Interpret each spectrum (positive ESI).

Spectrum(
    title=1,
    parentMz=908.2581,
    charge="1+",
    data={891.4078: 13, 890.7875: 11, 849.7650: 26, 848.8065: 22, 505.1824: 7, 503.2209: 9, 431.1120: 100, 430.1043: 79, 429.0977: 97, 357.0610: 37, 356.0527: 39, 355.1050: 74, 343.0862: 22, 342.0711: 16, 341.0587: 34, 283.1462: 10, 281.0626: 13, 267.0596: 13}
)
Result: Likely siloxane background ion. A better scan would help confirm this. RT 65.7 min.

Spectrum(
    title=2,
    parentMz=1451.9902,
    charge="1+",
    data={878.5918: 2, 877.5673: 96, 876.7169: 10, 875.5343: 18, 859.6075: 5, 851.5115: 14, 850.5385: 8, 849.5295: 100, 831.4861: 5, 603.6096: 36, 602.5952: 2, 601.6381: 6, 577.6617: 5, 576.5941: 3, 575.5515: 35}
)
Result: Best ion formula, uncertain: C79H146NaO17P2+. A better scan would help confirm this. Much of the strong signal is not assigned to this ion. RT 65.8 min.

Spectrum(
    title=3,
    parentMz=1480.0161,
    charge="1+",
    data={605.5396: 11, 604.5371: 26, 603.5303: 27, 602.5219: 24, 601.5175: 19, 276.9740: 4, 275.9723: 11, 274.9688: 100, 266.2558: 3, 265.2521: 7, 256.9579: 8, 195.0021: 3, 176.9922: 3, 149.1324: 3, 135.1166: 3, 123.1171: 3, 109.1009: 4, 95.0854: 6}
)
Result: Best ion formula, uncertain: C81H148NaO17P2+. What was isolated is the M+2 isotope of that ion. RT 65.9 min.

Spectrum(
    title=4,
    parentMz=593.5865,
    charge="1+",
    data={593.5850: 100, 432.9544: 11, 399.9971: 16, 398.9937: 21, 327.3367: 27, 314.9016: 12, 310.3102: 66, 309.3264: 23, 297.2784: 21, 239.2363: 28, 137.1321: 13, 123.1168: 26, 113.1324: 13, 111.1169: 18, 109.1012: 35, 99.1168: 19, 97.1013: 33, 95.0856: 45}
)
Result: Low-mass fragments fit 137.1321 C10H17+, 123.1168 C9H15+, 113.1324 C8H17+, 111.1169 C8H15+, 109.1012 C8H13+, 99.1168 C7H15+, 97.1013 C7H13+, 95.0856 C7H11+. Formula: undetermined. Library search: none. RT 66.0 min.

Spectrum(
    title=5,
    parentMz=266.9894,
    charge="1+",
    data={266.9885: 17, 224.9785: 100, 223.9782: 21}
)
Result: Likely inorganic or metal-containing ion. RT 66.2 min.

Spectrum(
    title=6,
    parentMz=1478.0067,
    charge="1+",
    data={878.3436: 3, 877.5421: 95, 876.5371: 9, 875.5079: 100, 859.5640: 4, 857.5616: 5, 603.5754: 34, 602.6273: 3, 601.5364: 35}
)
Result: Best ion formula, uncertain: C81H148NaO17P2+. A better scan would help confirm this. Much of the strong signal is not assigned to this ion. RT 66.3 min.

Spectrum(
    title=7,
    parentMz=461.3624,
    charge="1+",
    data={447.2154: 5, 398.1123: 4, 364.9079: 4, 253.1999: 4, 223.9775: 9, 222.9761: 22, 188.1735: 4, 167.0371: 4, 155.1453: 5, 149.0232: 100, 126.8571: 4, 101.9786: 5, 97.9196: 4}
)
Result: Best ion formula, uncertain: C29H49O4+. A better scan would help confirm this. RT 66.4 min.
Assigned peaks: 149.0232 = C8H5O3+
Structure candidates for C29H48O4 [M+H]+, most likely first: 1-O-decyl 2-O-undecyl benzene-1,2-dicarboxylate, CCCCCCCCCCCOC(=O)c1ccccc1C(=O)OCCCCCCCCCC: 0.11; something else: 0.89

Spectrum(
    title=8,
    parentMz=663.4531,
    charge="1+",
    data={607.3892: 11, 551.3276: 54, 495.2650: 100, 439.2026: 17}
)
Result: Likely Tris(2,4-di-tert-butylphenyl)phosphate, CC(C)(C)c1ccc(OP(=O)(Oc2ccc(C(C)(C)C)cc2C(C)(C)C)Oc2ccc(C(C)(C)C)cc2C(C)(C)C)c(C(C)(C)C)c1 (C42H63O4P, [M+H]+). RT 66.4 min.
Assigned peaks: 439.2026 = C26H32O4P+; 495.2650 = C30H40O4P+ loss of C12H24; 551.3276 = C34H48O4P+ loss of C8H16; 607.3892 = C38H56O4P+ loss of C4H8
Structure candidates for C42H63O4P [M+H]+, most likely first: Tris(2,4-di-tert-butylphenyl)phosphate, CC(C)(C)c1ccc(OP(=O)(Oc2ccc(C(C)(C)C)cc2C(C)(C)C)Oc2ccc(C(C)(C)C)cc2C(C)(C)C)c(C(C)(C)C)c1: 0.80; tris(3,5-ditert-butylphenyl) phosphate, CC(C)(C)c1cc(OP(=O)(Oc2cc(C(C)(C)C)cc(C(C)(C)C)c2)Oc2cc(C(C)(C)C)cc(C(C)(C)C)c2)cc(C(C)(C)C)c1: 0.04; something else: 0.16

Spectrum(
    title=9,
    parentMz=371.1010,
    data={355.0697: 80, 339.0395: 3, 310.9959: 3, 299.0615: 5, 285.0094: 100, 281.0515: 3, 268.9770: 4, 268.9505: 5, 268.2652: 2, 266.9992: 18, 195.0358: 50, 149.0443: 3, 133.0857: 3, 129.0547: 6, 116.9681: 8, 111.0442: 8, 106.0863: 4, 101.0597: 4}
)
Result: Likely siloxane background ion. RT 67.1 min.

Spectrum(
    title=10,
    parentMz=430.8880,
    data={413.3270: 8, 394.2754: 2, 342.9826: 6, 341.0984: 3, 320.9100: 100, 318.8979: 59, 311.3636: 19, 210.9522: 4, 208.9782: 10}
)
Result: Likely inorganic or metal-containing ion. A better scan would help confirm this. RT 67.2 min.

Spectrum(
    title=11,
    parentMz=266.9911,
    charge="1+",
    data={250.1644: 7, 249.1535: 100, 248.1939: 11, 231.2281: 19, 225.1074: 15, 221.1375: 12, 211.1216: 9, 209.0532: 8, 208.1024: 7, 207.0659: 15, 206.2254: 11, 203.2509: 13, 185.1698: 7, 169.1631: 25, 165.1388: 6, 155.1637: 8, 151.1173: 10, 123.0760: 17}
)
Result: Likely inorganic or metal-containing ion. A better scan would help confirm this. RT 67.4 min.

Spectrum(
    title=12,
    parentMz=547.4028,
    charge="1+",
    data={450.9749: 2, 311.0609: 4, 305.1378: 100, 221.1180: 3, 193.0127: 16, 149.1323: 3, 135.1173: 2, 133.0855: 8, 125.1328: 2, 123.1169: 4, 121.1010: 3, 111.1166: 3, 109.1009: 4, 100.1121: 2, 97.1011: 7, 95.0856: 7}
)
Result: Low-mass fragments fit 97.1011 C7H13+, 95.0856 C7H11+. Formula: undetermined. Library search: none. RT 67.4 min.

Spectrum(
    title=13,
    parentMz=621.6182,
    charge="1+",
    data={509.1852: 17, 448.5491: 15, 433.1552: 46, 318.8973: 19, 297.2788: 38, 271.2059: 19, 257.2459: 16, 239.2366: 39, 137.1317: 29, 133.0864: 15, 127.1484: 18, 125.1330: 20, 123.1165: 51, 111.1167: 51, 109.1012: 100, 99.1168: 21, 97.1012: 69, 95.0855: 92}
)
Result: Best ion formula, uncertain: C41H81O3+. RT 67.6 min.
Assigned peaks: 95.0855 = C7H11+; 97.1012 = C7H13+; 99.1168 = C7H15+; 109.1012 = C8H13+; 111.1167 = C8H15+; 123.1165 = C9H15+; 125.1330 = C9H17+; 127.1484 = C9H19+; 137.1317 = C10H17+; 239.2366 = C16H31O+; 297.2788 = C19H37O2+

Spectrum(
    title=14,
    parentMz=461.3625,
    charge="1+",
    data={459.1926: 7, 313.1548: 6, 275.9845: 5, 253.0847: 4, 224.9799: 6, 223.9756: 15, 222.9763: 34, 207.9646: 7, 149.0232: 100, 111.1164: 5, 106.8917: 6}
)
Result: Best ion formula, uncertain: C29H49O4+. A better scan would help confirm this. RT 67.6 min.
Assigned peaks: 111.1164 = C8H15+; 149.0232 = C8H5O3+
Structure candidates for C29H48O4 [M+H]+, most likely first: 1-O-decyl 2-O-undecyl benzene-1,2-dicarboxylate, CCCCCCCCCCCOC(=O)c1ccccc1C(=O)OCCCCCCCCCC: 0.11; something else: 0.89

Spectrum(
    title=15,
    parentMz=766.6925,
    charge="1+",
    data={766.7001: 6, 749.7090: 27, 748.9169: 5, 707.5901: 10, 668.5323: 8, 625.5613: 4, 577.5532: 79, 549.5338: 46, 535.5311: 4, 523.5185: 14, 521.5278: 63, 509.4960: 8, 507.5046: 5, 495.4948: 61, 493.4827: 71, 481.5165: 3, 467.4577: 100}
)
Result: Ion formula C47H92NO6+; adduct and structure open. A better scan would help confirm this. RT 67.9 min.

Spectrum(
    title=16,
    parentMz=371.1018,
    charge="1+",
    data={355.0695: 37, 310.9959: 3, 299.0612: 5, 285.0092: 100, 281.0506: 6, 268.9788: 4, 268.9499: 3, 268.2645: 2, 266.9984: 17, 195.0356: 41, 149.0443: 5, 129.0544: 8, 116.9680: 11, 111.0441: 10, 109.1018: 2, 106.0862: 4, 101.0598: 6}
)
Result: Likely siloxane background ion. RT 68.2 min.

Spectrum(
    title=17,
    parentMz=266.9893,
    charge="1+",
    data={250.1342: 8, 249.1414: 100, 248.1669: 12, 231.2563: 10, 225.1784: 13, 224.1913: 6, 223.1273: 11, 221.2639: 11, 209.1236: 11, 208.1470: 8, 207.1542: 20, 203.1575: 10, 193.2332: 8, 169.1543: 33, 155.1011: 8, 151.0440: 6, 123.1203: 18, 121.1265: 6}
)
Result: Likely inorganic or metal-containing ion. A better scan would help confirm this. RT 68.4 min.

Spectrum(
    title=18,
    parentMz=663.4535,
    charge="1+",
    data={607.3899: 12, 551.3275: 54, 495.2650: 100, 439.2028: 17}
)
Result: Likely Tris(2,4-di-tert-butylphenyl)phosphate, CC(C)(C)c1ccc(OP(=O)(Oc2ccc(C(C)(C)C)cc2C(C)(C)C)Oc2ccc(C(C)(C)C)cc2C(C)(C)C)c(C(C)(C)C)c1 (C42H63O4P, [M+H]+). RT 68.6 min.
Assigned peaks: 439.2028 = C26H32O4P+; 495.2650 = C30H40O4P+ loss of C12H24; 551.3275 = C34H48O4P+ loss of C8H16; 607.3899 = C38H56O4P+ loss of C4H8
Structure candidates for C42H63O4P [M+H]+, most likely first: Tris(2,4-di-tert-butylphenyl)phosphate, CC(C)(C)c1ccc(OP(=O)(Oc2ccc(C(C)(C)C)cc2C(C)(C)C)Oc2ccc(C(C)(C)C)cc2C(C)(C)C)c(C(C)(C)C)c1: 0.80; tris(3,5-ditert-butylphenyl) phosphate, CC(C)(C)c1cc(OP(=O)(Oc2cc(C(C)(C)C)cc(C(C)(C)C)c2)Oc2cc(C(C)(C)C)cc(C(C)(C)C)c2)cc(C(C)(C)C)c1: 0.04; something else: 0.16

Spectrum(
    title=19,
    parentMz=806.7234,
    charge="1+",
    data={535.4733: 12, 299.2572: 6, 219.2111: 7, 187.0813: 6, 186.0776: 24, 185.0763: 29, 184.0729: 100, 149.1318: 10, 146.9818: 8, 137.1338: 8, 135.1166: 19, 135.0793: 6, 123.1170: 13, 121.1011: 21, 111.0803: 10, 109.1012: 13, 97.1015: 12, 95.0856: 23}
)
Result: Low-mass fragments fit 149.1318 C11H17+, 135.1166 C10H15+, 123.1170 C9H15+, 121.1011 C9H13+, 111.0803 C7H11O+, 109.1012 C8H13+, 97.1015 C7H13+, 95.0856 C7H11+. Formula: undetermined. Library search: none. RT 68.8 min.

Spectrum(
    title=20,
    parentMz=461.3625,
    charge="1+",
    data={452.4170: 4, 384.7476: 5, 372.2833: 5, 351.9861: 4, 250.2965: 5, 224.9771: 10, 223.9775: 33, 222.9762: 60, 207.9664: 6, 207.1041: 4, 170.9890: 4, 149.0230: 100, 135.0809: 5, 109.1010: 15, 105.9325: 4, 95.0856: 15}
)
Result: Low-mass fragments fit 109.1010 C8H13+, 95.0856 C7H11+. Formula: undetermined. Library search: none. RT 68.9 min.

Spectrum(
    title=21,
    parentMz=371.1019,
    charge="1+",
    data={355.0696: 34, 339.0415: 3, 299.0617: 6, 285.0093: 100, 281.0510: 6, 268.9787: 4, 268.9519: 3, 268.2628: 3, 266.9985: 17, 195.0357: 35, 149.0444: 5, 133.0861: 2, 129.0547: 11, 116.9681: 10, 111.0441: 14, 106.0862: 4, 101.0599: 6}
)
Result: Likely siloxane background ion. RT 69.3 min.

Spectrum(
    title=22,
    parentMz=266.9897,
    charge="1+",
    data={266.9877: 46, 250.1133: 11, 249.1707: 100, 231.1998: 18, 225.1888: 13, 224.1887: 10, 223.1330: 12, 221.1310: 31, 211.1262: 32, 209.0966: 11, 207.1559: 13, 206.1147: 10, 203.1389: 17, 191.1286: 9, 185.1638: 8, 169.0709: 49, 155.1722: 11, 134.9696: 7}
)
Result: Likely inorganic or metal-containing ion. A better scan would help confirm this. RT 69.4 min.

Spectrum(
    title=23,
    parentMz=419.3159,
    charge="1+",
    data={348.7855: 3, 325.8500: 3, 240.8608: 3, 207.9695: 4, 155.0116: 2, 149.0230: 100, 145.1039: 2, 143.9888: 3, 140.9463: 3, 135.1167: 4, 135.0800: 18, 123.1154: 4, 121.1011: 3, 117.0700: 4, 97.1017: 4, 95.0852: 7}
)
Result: C26H43O4+; most likely C26H42O4 as [M+H]+. No structure assigned. Likely class: Benzene and substituted derivatives. RT 69.6 min.
Assigned peaks: 95.0852 = C7H11+; 117.0700 = C9H9+; 135.0800 = C9H11O+; 135.1167 = C10H15+; 149.0230 = C8H5O3+
Structure candidates for C26H42O4 [M+H]+, most likely first: Diisononyl phthalate, CC(C)CCCCCCOC(=O)c1ccccc1C(=O)OCCCCCCC(C)C: 0.30; Dinonyl phthalate, CCCCCCCCCOC(=O)c1ccccc1C(=O)OCCCCCCCCC: 0.03; Octyl decyl phthalate, CCCCCCCCCCOC(=O)c1ccccc1C(=O)OCCCCCCCC: 0.03; something else: 0.64

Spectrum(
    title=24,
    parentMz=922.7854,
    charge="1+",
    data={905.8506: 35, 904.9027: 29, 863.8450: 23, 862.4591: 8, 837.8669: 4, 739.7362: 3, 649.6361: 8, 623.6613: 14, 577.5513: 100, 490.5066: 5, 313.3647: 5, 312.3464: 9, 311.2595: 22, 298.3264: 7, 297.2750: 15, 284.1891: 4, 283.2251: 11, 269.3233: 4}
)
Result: Best ion formula, uncertain: C59H104NO6+. RT 69.8 min.

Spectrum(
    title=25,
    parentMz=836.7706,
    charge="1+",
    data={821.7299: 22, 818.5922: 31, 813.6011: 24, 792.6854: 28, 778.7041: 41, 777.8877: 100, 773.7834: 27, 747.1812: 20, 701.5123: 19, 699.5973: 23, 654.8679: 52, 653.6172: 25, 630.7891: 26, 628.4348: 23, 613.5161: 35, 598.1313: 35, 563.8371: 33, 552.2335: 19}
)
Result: Best ion formula, uncertain: C52H102NO6+. RT 70.2 min.

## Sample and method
Source: Homo sapiens
Instrument: LTQ Orbitrap Velos
Preparation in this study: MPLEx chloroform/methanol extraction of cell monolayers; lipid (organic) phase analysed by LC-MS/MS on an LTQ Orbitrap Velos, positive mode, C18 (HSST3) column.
Treatment: mock infection
Material: cultured lung cells, lipid extract
Method: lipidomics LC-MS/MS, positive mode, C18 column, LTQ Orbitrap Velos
Time: 0 h
Extract: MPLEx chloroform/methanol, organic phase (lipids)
Strain: Calu-3
Title: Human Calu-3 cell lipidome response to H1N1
